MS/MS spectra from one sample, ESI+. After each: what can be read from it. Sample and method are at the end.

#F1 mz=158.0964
78.999 ... 0.08
91.056 ... 0.09
97.007 ... 0.10
106.993 ... 0.07
115.053 ... 0.14 C9H7+ (C2H5N lost)
116.060 ... 0.08
117.058 ... 0.08
118.063 ... 0.05
124.977 ... 0.04
124.999 ... 0.05
128.046 ... 0.04
130.063 ... 0.07
133.978 ... 0.05
134.944 ... 0.04
142.065 ... 0.15 C10H8N+ (CH4 lost)
142.985 ... 0.13
143.072 ... 1.00 C10H9N+•
144.076 ... 0.04
156.080 ... 0.06
158.096 ... 0.11 precursor
Assignment: Best ion formula, uncertain: C11H12N+. Possibly formed in the source. Confidence 0.88. It comes off at 1.8 min.

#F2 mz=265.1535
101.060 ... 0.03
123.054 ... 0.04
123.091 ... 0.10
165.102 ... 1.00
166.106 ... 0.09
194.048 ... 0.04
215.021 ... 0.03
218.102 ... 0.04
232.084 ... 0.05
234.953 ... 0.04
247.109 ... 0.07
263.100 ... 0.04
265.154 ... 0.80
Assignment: Formula candidates: C14H21N2O3+ (46% of fragment height). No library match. It comes off at 0.6 min.

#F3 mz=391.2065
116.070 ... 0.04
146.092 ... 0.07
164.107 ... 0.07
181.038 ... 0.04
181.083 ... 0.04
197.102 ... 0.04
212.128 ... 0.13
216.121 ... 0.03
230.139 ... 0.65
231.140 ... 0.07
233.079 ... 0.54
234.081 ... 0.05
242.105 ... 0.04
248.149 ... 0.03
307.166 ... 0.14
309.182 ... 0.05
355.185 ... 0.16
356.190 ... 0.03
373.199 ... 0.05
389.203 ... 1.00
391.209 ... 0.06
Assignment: Ion C17H31N2O8+, likely [M+H]+ of C17H30N2O8; structure open. It comes off at 1.2 min.

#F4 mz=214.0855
84.960 ... 0.27
95.046 ... 0.04
102.968 ... 0.05
105.036 ... 0.20
106.038 ... 0.15
133.979 ... 0.10
142.985 ... 0.19
144.080 ... 0.07 C10H10N+ (C3H2O2 lost)
145.019 ... 0.07
150.061 ... 0.11
151.052 ... 0.05
152.955 ... 0.05
154.065 ... 0.41 C11H8N+ (C2H4O2 lost)
155.039 ... 0.06
155.073 ... 0.07
163.026 ... 0.04
167.074 ... 0.41 C12H9N+•
168.080 ... 1.00 C12H10N+ (CH2O2 lost)
169.086 ... 0.15
170.094 ... 0.08
170.965 ... 0.05
172.077 ... 0.08
172.970 ... 0.07
174.983 ... 0.11
178.998 ... 0.05
181.017 ... 0.05
186.089 ... 0.04
191.060 ... 0.07
194.135 ... 0.05
196.077 ... 0.04
197.014 ... 0.15
212.129 ... 0.05
Assignment: Ion C13H12NO2+, likely [M+H]+ of C13H11NO2; structure open. Confidence 0.86. It comes off at 1.9 min.

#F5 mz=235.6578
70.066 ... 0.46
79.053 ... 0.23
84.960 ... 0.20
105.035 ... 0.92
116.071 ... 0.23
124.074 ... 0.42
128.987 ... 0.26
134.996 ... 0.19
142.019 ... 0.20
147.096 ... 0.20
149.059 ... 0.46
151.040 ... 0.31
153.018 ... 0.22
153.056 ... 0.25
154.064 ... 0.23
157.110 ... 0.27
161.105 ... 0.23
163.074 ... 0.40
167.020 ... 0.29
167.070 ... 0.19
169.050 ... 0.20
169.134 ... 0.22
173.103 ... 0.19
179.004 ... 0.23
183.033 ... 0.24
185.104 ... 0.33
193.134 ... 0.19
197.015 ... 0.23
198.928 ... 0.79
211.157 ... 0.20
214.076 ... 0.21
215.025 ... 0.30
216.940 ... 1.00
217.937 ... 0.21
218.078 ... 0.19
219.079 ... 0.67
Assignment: Formula: undetermined. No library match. It comes off at 2.3 min.

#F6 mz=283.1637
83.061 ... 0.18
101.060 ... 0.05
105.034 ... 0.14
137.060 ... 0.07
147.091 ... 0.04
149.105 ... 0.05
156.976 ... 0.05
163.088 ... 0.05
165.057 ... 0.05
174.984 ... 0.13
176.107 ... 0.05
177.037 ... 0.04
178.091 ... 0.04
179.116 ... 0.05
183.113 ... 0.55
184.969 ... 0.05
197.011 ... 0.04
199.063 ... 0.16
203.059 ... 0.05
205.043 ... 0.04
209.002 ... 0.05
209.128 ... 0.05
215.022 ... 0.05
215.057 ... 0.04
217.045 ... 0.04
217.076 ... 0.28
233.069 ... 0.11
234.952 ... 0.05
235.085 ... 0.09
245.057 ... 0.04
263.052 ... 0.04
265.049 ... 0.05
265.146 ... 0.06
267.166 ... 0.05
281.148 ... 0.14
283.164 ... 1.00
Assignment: Low-mass fragments fit 147.091 C9H11N2+, 101.060 C5H9O2+, 83.061 C4H7N2+. Formula: undetermined. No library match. It comes off at 1.1 min.

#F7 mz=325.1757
101.059 ... 0.06 C5H9O2+
105.032 ... 0.04
107.049 ... 0.07 C7H7O+
111.026 ... 0.05
114.065 ... 0.04
127.042 ... 0.04
140.055 ... 0.05 C3H10NO5+
148.060 ... 0.07 C5H10NO4+
151.038 ... 0.22 C8H7O3+
152.043 ... 0.04
161.104 ... 0.03
179.000 ... 0.07
179.125 ... 0.03
180.111 ... 0.05
189.102 ... 0.11 C11H13N2O+
190.111 ... 0.03
196.110 ... 0.04
197.011 ... 0.07
197.140 ... 0.04
203.059 ... 0.04
207.112 ... 1.00 C11H15N2O2+
208.115 ... 0.08
215.023 ... 0.16
220.120 ... 0.32 C12H16N2O2+•
221.121 ... 0.07
225.124 ... 0.09 C11H17N2O3+
281.020 ... 0.03
291.173 ... 0.04
305.151 ... 0.03
307.002 ... 0.08
307.163 ... 0.03
323.191 ... 0.05
325.174 ... 0.82 precursor
Assignment: Best ion formula, uncertain: C16H25N2O5+. Confidence 0.55. It comes off at 1.9 min.

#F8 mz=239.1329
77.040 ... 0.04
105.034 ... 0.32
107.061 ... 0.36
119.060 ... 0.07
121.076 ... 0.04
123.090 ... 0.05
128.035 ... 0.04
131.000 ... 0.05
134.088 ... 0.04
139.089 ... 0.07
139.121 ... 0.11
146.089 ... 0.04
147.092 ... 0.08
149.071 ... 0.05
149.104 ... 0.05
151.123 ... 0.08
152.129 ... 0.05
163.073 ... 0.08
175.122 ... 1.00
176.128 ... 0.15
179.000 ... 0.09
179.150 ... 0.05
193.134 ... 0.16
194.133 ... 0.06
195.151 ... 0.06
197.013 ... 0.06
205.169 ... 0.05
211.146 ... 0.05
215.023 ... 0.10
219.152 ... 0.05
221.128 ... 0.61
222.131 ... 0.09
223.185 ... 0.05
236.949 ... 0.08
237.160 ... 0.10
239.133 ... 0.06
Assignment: Low-mass fragments fit 151.123 C9H15N2+, 119.060 C7H7N2+. Formula: undetermined. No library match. It comes off at 2.4 min.

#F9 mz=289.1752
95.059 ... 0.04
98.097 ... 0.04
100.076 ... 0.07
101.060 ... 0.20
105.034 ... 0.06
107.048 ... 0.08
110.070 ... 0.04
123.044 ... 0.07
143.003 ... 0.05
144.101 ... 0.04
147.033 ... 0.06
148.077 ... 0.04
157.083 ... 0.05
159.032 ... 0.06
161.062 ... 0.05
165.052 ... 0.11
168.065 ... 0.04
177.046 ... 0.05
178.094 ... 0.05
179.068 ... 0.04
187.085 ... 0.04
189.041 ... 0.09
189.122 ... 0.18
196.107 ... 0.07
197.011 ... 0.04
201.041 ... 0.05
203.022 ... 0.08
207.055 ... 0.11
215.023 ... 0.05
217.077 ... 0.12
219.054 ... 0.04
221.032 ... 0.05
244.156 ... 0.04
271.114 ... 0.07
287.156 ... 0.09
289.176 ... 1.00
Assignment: Low-mass fragments fit 100.076 C5H10NO+, 98.097 C6H12N+. Formula: undetermined. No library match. It comes off at 0.9 min.

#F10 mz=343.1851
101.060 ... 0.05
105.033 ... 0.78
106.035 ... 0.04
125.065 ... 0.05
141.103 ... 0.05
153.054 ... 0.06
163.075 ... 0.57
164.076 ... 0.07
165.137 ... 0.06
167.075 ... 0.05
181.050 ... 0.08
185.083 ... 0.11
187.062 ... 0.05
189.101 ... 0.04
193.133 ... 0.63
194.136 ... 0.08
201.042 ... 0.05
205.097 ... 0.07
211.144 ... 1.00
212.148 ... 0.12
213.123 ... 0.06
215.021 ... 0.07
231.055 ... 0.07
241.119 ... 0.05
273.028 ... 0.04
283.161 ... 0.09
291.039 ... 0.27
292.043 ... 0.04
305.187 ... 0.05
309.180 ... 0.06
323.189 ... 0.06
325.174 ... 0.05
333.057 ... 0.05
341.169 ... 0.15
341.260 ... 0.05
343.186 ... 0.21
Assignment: Precursor loses C5H8O4 to 211.144. Formula candidates: C16H27N2O6+ (63% of fragment height). If right, neutral C16H26N2O6, [M+H]+. Under C16H27N2O6+: peaks explained: 325.174 C16H25N2O5+, 241.119 C11H17N2O4+, 213.123 C10H17N2O3+, 211.144 C11H19N2O2+, 193.133 C11H17N2O+, 181.050 C9H9O4+, 163.075 C10H11O2+, 153.054 C8H9O3+, 141.103 C7H13N2O+, 105.033 C7H5O+, 101.060 C5H9O2+. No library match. It comes off at 2.4 min.

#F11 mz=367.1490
130.068 ... 0.24
132.080 ... 0.24 C9H10N+
144.079 ... 0.41 C10H10N+
146.060 ... 0.58 C9H8NO+
147.064 ... 0.10
152.069 ... 0.10
156.081 ... 0.28 C11H10N+
157.085 ... 0.15 C8H13O3+
158.086 ... 0.09
168.079 ... 0.20 C9H12O3+•
170.059 ... 0.19 C11H8NO+
181.080 ... 0.10 C5H13N2O5+
183.092 ... 0.20 C12H11N2+
184.076 ... 0.11 C12H10NO+
188.070 ... 1.00 C11H10NO2+
189.072 ... 0.09
191.061 ... 0.11 C13H7N2+
202.077 ... 0.11 C16H10+•
207.058 ... 0.11
209.068 ... 0.13 C10H11NO4+•
209.128 ... 0.14 C11H17N2O2+
210.097 ... 0.08 C7H16NO6+
215.023 ... 0.13
218.067 ... 0.17 C8H12NO6+
229.097 ... 0.46 C13H13N2O2+
230.081 ... 0.09 C13H12NO3+
233.077 ... 0.43 C8H13N2O6+
238.044 ... 0.08
258.110 ... 0.14 C15H16NO3+
276.123 ... 0.16 C15H18NO4+ (C2H5NO3 lost)
296.095 ... 0.09
303.135 ... 0.10 C16H19N2O4+ (CH2O2 + H2O lost)
305.130 ... 0.11
332.113 ... 0.25 C17H18NO6+ (H2O + NH3 lost)
349.143 ... 0.15
365.136 ... 0.82
Assignment: Tentatively 1-beta-D-Glucopyranosyl-L-tryptophan, NC(Cc1cn(C2OC(CO)C(O)C(O)C2O)c2ccccc12)C(=O)O (C17H22N2O7, [M+H]+). Likely class: Nucleoside and nucleotide analogues. Confidence 0.67. It comes off at 0.8 min.
Ranked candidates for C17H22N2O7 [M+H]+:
0.67 1-beta-D-Glucopyranosyl-L-tryptophan, NC(Cc1cn(C2OC(CO)C(O)C(O)C2O)c2ccccc12)C(=O)O
0.09 Tryptophan 2-C-mannoside, NC(Cc1c(C2OC(CO)C(O)C(O)C2O)[nH]c2ccccc12)C(=O)O
0.24 none of these

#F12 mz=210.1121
77.040 ... 0.14
93.057 ... 0.09
95.050 ... 0.15 C6H7O+
96.070 ... 0.07
101.060 ... 0.08 C5H9O2+
103.053 ... 0.08
105.034 ... 1.00 C7H5O+
106.036 ... 0.13
108.080 ... 0.12 C7H10N+
109.077 ... 0.14
110.060 ... 0.90 C6H8NO+
111.061 ... 0.07
120.077 ... 0.08
132.080 ... 0.09 C9H10N+ (C2H6O3 lost)
133.076 ... 0.11
135.093 ... 0.08
136.075 ... 0.08 C8H10NO+ (C3H6O2 lost)
137.104 ... 0.08
138.962 ... 0.08
142.096 ... 0.14
146.096 ... 0.32 C10H12N+ (CH2O2 + H2O lost)
147.094 ... 0.08
148.075 ... 0.08 C9H10NO+ (C2H6O2 lost)
149.060 ... 0.58 C9H9O2+ (C2H7NO lost)
149.106 ... 0.10
150.060 ... 0.11
150.091 ... 0.12 C9H12NO+ (C2H4O2 lost)
161.010 ... 0.08
163.027 ... 0.08
164.108 ... 0.13
174.093 ... 0.13
174.986 ... 0.40
184.969 ... 0.24
193.134 ... 0.20
208.132 ... 0.11
210.113 ... 0.21 precursor
Assignment: Ion C11H16NO3+, likely [M+H]+ of C11H15NO3; structure open. Confidence 0.79. It comes off at 0.5 min.

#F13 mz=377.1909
105.034 ... 0.13 C7H5O+
105.069 ... 0.04 C8H9+
116.070 ... 0.06 C5H10NO2+
126.091 ... 0.04
128.070 ... 0.04 C6H10NO2+
149.059 ... 0.49 C9H9O2+
150.091 ... 0.11 C9H12NO+
180.100 ... 0.08
191.059 ... 0.05 C13H7N2+
195.149 ... 0.05 C11H19N2O+
196.095 ... 0.04
198.114 ... 0.14 C13H14N2+•
209.073 ... 0.07
215.060 ... 0.05
215.138 ... 0.06 C10H19N2O3+
216.123 ... 1.00 C10H18NO4+
217.044 ... 0.04
217.125 ... 0.08
218.013 ... 0.05
233.076 ... 0.20 C8H13N2O6+
234.081 ... 0.04
234.132 ... 0.07 C10H20NO5+
234.953 ... 0.04
242.103 ... 0.05 C11H16NO5+
251.079 ... 0.04
254.031 ... 0.07
256.052 ... 0.08
264.018 ... 0.10
282.028 ... 0.28
293.149 ... 0.38 C15H21N2O4+ (CH8O4 lost)
300.039 ... 0.04
324.993 ... 0.04
341.171 ... 0.34 C16H25N2O6+ (2 H2O lost)
342.174 ... 0.04
359.175 ... 0.10
375.190 ... 0.12
Assignment: Ion C16H29N2O8+, likely [M+H]+ of C16H28N2O8; structure open. Confidence 0.74. It comes off at 0.7 min.

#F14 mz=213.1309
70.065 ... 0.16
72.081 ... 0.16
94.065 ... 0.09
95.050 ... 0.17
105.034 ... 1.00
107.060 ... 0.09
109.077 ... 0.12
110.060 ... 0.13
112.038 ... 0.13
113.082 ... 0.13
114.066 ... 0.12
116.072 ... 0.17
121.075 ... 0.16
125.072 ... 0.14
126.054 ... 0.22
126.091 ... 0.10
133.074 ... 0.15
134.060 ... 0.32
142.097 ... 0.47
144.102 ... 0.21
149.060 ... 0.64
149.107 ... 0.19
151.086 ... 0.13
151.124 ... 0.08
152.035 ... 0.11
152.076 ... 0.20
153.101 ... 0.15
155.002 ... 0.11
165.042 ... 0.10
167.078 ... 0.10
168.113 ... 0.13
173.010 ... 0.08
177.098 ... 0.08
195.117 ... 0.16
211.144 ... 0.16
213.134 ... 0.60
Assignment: Low-mass fragments fit 151.124 C9H15N2+, 95.050 C6H7O+, 72.081 C4H10N+, 70.065 C4H8N+. Commonly read as 70.065 (proline immonium), though other structures fit. Formula: undetermined. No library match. It comes off at 0.5 min.

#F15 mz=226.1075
82.066 ... 0.08
95.049 ... 0.10 C6H7O+
105.033 ... 0.33 C7H5O+
105.069 ... 0.06 C8H9+
107.061 ... 0.08
108.045 ... 0.08 C6H6NO+
110.065 ... 0.06
111.066 ... 0.09
120.079 ... 0.08
123.045 ... 0.09
123.090 ... 0.06
124.075 ... 0.07 C7H10NO+
125.072 ... 0.18
126.054 ... 1.00 C6H8NO2+
127.040 ... 0.17
135.093 ... 0.06
136.074 ... 0.07
137.085 ... 0.06
139.086 ... 0.06
148.076 ... 0.06 C9H10NO+ (C2H6O3 lost)
149.060 ... 0.23 C9H9O2+ (C2H7NO2 lost)
156.973 ... 0.11
161.108 ... 0.10
162.054 ... 0.13 C9H8NO2+ (C2H8O2 lost)
163.123 ... 0.10
164.116 ... 0.07
165.054 ... 0.06 C9H9O3+ (C2H7NO lost)
166.091 ... 0.06
174.984 ... 0.24
184.969 ... 0.21
191.118 ... 0.07
206.121 ... 0.06
207.112 ... 0.18
208.098 ... 0.09 C11H14NO3+ (H2O lost)
210.127 ... 0.06
226.107 ... 0.30 precursor
Assignment: Ion C11H16NO4+, likely [M+H]+ of C11H15NO4; structure open. Confidence 0.78. It comes off at 0.6 min.

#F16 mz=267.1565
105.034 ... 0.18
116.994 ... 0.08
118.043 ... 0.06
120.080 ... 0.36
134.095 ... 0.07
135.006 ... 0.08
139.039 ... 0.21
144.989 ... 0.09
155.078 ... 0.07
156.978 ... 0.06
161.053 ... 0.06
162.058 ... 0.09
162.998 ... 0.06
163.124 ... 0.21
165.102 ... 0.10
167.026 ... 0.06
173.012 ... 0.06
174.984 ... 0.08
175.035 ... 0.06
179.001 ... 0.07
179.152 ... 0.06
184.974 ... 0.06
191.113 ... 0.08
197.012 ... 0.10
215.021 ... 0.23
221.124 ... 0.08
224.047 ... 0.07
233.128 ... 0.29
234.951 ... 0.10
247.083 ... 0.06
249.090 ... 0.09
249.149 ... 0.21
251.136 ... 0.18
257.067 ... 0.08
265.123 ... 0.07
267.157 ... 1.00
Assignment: Low-mass fragments fit 120.080 C8H10N+. Commonly read as 120.080 (phenylalanine immonium), though other structures fit. Formula: undetermined. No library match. It comes off at 1.7 min.

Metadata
Organism or sample type: Homo sapiens
MS platform: impact
Material: Urine
Method: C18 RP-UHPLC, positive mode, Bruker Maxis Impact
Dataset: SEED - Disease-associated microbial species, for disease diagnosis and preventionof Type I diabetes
